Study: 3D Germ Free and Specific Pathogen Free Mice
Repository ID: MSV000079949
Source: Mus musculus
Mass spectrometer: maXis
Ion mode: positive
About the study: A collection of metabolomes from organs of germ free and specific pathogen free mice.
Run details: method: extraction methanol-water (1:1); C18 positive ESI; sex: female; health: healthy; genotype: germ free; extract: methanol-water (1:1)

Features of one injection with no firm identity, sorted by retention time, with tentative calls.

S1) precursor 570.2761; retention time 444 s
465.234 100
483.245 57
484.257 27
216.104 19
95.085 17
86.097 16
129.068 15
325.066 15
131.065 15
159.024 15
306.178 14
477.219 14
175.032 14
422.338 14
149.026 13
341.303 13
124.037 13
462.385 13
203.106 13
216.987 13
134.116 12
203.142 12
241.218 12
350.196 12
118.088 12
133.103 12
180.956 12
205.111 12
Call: Fragments with one fitting formula: 95.085 C7H11+, 86.097 C5H12N+.

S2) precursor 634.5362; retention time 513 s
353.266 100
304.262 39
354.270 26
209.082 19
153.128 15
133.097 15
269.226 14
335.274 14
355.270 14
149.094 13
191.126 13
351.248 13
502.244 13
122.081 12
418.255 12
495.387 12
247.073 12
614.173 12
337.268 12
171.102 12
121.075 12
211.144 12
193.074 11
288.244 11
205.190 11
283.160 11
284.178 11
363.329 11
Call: Fragments with one fitting formula: 122.081 C4H12NO3+. Formula candidates: C34H72N3O7+ (score 0.11, explains 72%).

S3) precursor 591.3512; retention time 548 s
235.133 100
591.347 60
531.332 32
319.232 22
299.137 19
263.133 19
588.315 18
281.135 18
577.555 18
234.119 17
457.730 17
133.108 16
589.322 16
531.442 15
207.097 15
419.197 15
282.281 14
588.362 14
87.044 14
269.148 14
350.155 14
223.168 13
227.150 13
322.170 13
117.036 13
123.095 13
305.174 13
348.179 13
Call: Neutral losses: C2H4O2 to 531.332. Fragments with one fitting formula: 87.044 C4H7O2+.

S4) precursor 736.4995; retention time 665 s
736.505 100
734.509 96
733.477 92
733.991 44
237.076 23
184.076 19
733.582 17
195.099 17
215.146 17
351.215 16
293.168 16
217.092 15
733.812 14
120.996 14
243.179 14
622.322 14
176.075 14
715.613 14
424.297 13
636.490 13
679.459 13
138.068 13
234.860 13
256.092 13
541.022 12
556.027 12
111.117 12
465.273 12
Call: Fragments with one fitting formula: 111.117 C8H15+.
